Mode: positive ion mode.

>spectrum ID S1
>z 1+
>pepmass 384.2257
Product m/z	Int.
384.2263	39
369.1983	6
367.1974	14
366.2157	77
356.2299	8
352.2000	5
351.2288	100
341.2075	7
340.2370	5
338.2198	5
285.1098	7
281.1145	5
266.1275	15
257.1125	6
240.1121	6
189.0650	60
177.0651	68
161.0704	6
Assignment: Best ion formula, uncertain: C22H30N3O3+. Estimated probability 0.78. Retention time: 1126 s.
Fragment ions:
  m/z 161.0704 C9H9N2O+
  m/z 177.0651 C9H9N2O2+
  m/z 189.0650 C10H9N2O2+
  m/z 240.1121 C14H14N3O+
  m/z 266.1275 C16H16N3O+
  m/z 340.2370 C21H30N3O+ (CO2 lost)
  m/z 352.2000 C21H26N3O2+ (CH4O lost)
  m/z 366.2157 C22H28N3O2+ (H2O lost)
  m/z 384.2263 C22H30N3O3+ (precursor)

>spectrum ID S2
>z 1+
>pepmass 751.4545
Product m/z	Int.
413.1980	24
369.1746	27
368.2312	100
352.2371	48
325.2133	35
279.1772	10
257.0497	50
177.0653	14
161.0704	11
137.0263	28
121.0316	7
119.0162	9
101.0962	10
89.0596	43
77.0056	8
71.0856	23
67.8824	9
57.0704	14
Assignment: Fragments with one fitting formula: 101.0962 C6H13O+, 89.0596 C4H9O2+, 71.0856 C5H11+, 57.0704 C4H9+. Retention time: 1128 s.

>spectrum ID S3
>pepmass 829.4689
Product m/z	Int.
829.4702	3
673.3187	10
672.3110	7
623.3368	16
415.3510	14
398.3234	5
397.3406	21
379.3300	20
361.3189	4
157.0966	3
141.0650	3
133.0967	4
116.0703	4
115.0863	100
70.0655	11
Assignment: Fragments with one fitting formula: 115.0863 C5H11N2O+, 70.0655 C4H8N+. Retention time: 1119 s.

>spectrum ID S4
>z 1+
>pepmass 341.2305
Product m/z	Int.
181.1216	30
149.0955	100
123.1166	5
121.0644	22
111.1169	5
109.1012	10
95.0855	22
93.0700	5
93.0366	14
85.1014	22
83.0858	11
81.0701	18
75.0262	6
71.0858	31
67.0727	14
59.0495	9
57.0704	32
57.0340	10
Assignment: Best ion formula, uncertain: C19H33O5+. The call may need more than this one scan. Estimated probability 0.56. Retention time: 1081 s.
Fragment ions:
  m/z 57.0340 C3H5O+
  m/z 57.0704 C4H9+
  m/z 59.0495 C3H7O+
  m/z 71.0858 C5H11+
  m/z 81.0701 C6H9+
  m/z 83.0858 C6H11+
  m/z 85.1014 C6H13+
  m/z 93.0700 C7H9+
  m/z 95.0855 C7H11+
  m/z 109.1012 C8H13+
  m/z 111.1169 C8H15+
  m/z 121.0644 C8H9O+
  m/z 123.1166 C9H15+
  m/z 149.0955 C10H13O+
  m/z 181.1216 C11H17O2+

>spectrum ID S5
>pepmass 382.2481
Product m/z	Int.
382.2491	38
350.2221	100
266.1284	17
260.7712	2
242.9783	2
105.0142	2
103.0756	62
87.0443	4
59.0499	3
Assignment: Losses from the precursor: CH4O to 350.2221. Fragments with one fitting formula: 103.0756 C5H11O2+. Tentative formulas, best first: C23H32N3O2+ 0.23. Retention time: 1100 s.

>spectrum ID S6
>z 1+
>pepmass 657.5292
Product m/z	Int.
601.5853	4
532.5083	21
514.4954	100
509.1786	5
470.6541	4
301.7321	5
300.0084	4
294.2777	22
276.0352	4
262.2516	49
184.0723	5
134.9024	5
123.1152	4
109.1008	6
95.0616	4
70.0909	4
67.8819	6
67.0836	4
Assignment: Best ion formula, uncertain: C37H74N2O5P+. Estimated probability 0.68. Retention time: 1121 s.
Chance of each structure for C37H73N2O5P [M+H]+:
  0.16 CCCCCCCCCC=CCCC=CC(O)C(COP(=O)(O)CCN)NC(=O)CCCCCCCCCCCCCCCC (in silico)
  0.84 not listed
Fragment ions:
  m/z 109.1008 C8H13+
  m/z 184.0723 C5H15NO4P+
  m/z 262.2516 C18H32N+
  m/z 294.2777 C19H36NO+
  m/z 514.4954 C35H64NO+
  m/z 532.5083 C35H66NO2+

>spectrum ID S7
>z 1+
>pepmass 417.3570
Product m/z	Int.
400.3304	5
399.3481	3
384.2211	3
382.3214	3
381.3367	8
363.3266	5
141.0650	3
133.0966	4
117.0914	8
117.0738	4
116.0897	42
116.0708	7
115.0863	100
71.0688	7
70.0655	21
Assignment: Fragments with one fitting formula: 116.0708 C5H10NO2+, 115.0863 C5H11N2O+, 70.0655 C4H8N+. Retention time: 1125 s.

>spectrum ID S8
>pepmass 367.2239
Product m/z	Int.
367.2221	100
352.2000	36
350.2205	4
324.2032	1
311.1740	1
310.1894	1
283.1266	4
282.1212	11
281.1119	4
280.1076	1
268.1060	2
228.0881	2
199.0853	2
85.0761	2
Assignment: Fragments with one fitting formula: 85.0761 C4H9N2+. Tentative formulas, best first: C17H36O6P+ 0.44. Retention time: 1119 s.

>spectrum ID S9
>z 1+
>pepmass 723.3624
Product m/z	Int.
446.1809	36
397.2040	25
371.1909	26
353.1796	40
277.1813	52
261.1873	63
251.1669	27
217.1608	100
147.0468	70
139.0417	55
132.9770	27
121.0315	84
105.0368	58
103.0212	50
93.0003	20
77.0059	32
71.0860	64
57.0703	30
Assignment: Fragments with one fitting formula: 71.0860 C5H11+, 57.0703 C4H9+. Retention time: 1080 s.

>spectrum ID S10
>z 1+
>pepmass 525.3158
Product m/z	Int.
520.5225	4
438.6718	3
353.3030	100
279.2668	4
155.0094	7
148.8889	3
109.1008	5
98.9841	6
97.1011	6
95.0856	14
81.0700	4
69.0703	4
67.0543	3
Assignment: C25H50O9P+; most likely C25H49O9P as [M+H]+. No structure assigned. Class: Glycerophospholipids. Estimated probability 0.95. Retention time: 1070 s.
Fragment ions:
  m/z 69.0703 C5H9+
  m/z 95.0856 C7H11+
  m/z 97.1011 C7H13+
  m/z 98.9841 H4O4P+
  m/z 109.1008 C8H13+
  m/z 155.0094 C3H8O5P+
  m/z 279.2668 C19H35O+
  m/z 353.3030 C22H41O3+

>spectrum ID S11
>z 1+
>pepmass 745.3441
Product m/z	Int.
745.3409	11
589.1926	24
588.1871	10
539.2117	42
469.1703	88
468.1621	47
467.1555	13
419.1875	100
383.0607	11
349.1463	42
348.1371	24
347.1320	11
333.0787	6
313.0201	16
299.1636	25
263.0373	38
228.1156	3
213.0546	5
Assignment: Tentative formulas, best first: C41H53N4O5S2+ 0.09. Retention time: 1080 s.

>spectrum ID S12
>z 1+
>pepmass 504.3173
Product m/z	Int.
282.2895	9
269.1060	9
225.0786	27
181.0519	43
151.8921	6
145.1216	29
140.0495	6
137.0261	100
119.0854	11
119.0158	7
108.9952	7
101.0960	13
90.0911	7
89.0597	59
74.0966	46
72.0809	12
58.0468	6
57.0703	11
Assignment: Fragments with one fitting formula: 119.0854 C9H11+, 101.0960 C6H13O+, 90.0911 C4H12NO+, 89.0597 C4H9O2+, 74.0966 C4H12N+, 72.0809 C4H10N+, 57.0703 C4H9+. Retention time: 1068 s.

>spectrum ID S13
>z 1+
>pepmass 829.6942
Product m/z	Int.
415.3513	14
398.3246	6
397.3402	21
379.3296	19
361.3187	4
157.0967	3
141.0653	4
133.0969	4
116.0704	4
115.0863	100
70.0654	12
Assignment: C46H93N4O8+; most likely C23H46N2O4 as [2M+H]+. No structure assigned. Another ion of the same compound would help confirm this. Estimated probability 0.82. Retention time: 1115 s.
Fragment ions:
  m/z 70.0654 C4H8N+
  m/z 115.0863 C5H11N2O+
  m/z 116.0704 C5H10NO2+
  m/z 379.3296 C23H43N2O2+
  m/z 397.3402 C23H45N2O3+
  m/z 398.3246 C23H44NO4+
  m/z 415.3513 C23H47N2O4+

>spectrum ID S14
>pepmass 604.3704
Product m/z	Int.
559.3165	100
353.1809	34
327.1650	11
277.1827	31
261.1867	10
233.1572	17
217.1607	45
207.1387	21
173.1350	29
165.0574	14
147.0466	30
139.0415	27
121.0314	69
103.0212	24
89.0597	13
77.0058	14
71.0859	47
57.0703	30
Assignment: Fragments with one fitting formula: 89.0597 C4H9O2+, 71.0859 C5H11+, 57.0703 C4H9+. Retention time: 1090 s.

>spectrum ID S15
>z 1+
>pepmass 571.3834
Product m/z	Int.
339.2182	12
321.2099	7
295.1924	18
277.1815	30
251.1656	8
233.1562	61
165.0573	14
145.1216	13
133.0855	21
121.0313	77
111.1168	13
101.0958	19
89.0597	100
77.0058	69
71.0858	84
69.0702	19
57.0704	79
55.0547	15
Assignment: Fragments with one fitting formula: 133.0855 C6H13O3+, 111.1168 C8H15+, 101.0958 C6H13O+, 89.0597 C4H9O2+, 71.0858 C5H11+, 69.0702 C5H9+, 55.0547 C4H7+. Retention time: 1066 s.

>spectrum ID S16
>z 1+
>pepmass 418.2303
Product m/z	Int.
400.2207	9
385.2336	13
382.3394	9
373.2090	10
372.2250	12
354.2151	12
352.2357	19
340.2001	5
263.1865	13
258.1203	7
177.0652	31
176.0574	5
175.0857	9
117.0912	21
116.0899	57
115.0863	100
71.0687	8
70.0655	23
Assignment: Losses from the precursor: CH3NO to 373.2090, CH2O2 to 372.2250, CH2O2 + H2O to 354.2151. Fragments with one fitting formula: 115.0863 C5H11N2O+, 70.0655 C4H8N+. Retention time: 1123 s.

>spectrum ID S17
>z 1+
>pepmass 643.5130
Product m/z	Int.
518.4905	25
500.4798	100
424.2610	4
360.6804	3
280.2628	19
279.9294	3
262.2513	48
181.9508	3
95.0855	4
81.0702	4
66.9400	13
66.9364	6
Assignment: [M+H]+ of C36H71N2O5P; a weak lead is CCCCCCCCCC=CCCC=CC(O)C(COP(=O)(O)CCN)NC(=O)CCCCCCCCCCCCCCC or something close to it. Class: Sphingolipids. Estimated probability 0.51. Retention time: 1098 s.
Chance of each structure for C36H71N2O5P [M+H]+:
  0.30 CCCCCCCCCC=CCCC=CC(O)C(COP(=O)(O)CCN)NC(=O)CCCCCCCCCCCCCCC
  0.70 not listed
Fragment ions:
  m/z 81.0702 C6H9+
  m/z 95.0855 C7H11+
  m/z 262.2513 C18H32N+
  m/z 280.2628 C18H34NO+
  m/z 500.4798 C34H62NO+
  m/z 518.4905 C34H64NO2+

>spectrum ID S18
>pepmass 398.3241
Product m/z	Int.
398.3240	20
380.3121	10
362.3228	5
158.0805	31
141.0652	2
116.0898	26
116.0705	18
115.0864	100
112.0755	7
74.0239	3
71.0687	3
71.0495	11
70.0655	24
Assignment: Fragments with one fitting formula: 116.0705 C5H10NO2+, 115.0864 C5H11N2O+, 112.0755 C6H10NO+, 71.0495 C4H7O+, 70.0655 C4H8N+. Retention time: 1118 s.

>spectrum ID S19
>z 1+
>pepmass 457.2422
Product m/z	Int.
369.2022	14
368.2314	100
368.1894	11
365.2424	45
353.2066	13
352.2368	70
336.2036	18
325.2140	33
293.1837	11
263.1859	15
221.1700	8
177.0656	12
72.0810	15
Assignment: Best ion formula, uncertain: C24H33N4O5+. Another ion of the same compound would help confirm this. Estimated probability 0.70. Retention time: 1125 s.
Fragment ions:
  m/z 72.0810 C4H10N+
  m/z 177.0656 C9H9N2O2+
  m/z 263.1859 C14H23N4O+
  m/z 325.2140 C20H27N3O+•
  m/z 336.2036 C18H28N2O4+•
  m/z 352.2368 C22H30N3O+
  m/z 353.2066 C18H29N2O5+
  m/z 368.2314 C22H30N3O2+ (C2H3NO3 lost)

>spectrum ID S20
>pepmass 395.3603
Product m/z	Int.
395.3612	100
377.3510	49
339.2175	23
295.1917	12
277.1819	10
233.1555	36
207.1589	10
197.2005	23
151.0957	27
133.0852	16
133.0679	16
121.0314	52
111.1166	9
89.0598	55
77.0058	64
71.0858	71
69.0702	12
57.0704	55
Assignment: Losses from the precursor: H2O to 377.3510. Fragments with one fitting formula: 111.1166 C8H15+, 89.0598 C4H9O2+, 71.0858 C5H11+, 69.0702 C5H9+, 57.0704 C4H9+. Retention time: 1098 s.

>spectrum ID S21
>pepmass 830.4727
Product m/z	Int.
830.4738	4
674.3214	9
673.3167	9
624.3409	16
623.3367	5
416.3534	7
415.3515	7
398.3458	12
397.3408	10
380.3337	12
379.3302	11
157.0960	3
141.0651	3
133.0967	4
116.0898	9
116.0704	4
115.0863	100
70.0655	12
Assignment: Fragments with one fitting formula: 115.0863 C5H11N2O+, 70.0655 C4H8N+. Retention time: 1119 s.

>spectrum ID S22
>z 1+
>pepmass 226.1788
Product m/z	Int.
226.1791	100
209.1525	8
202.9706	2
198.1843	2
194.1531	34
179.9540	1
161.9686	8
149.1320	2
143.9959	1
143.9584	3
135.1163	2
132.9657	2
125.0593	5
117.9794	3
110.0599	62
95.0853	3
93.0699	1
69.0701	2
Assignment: Best ion formula, uncertain: C13H24NO2+. Estimated probability 0.88. Retention time: 1070 s.
Fragment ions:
  m/z 95.0853 C7H11+
  m/z 110.0599 C6H8NO+
  m/z 125.0593 C7H9O2+
  m/z 194.1531 C12H20NO+ (CH4O lost)
  m/z 209.1525 C13H21O2+ (NH3 lost)
  m/z 226.1791 C13H24NO2+ (precursor)

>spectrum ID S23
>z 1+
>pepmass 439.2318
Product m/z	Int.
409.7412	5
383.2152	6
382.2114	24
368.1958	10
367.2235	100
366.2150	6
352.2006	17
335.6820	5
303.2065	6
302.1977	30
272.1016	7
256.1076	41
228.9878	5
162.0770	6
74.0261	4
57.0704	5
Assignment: Best ion formula, uncertain: C24H31N4O4+. Estimated probability 0.76. Retention time: 1128 s.
Fragment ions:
  m/z 57.0704 C4H9+
  m/z 256.1076 C14H14N3O2+
  m/z 272.1016 C14H14N3O3+
  m/z 302.1977 C18H26N2O2+•
  m/z 303.2065 C18H27N2O2+
  m/z 352.2006 C21H26N3O2+ (C3H5NO2 lost)
  m/z 367.2235 C22H29N3O2+•
  m/z 368.1958 C21H26N3O3+ (C3H5NO lost)
  m/z 382.2114 C22H28N3O3+ (C2H3NO lost)

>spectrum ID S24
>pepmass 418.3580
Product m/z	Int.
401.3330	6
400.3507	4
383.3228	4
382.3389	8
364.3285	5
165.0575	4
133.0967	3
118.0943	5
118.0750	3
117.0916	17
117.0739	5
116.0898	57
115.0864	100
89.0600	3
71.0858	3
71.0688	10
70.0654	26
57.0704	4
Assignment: Fragments with one fitting formula: 115.0864 C5H11N2O+, 70.0654 C4H8N+. Retention time: 1117 s.

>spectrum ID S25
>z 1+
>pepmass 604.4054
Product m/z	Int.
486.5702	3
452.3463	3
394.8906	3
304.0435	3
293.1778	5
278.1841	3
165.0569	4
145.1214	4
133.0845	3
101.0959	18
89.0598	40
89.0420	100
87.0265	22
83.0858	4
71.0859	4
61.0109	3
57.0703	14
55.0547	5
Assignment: Fragments with one fitting formula: 101.0959 C6H13O+, 89.0598 C4H9O2+, 57.0703 C4H9+. Retention time: 1128 s.

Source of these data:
Sample origin: Pseudovibrio ascidiaceicola
MS platform: Q Exactive Plus
Preparation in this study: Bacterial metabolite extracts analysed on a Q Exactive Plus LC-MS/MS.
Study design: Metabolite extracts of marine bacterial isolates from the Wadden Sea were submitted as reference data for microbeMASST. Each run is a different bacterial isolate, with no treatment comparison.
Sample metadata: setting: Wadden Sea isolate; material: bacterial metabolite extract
Data set: microbeMASST submission MPI Bremen
Repository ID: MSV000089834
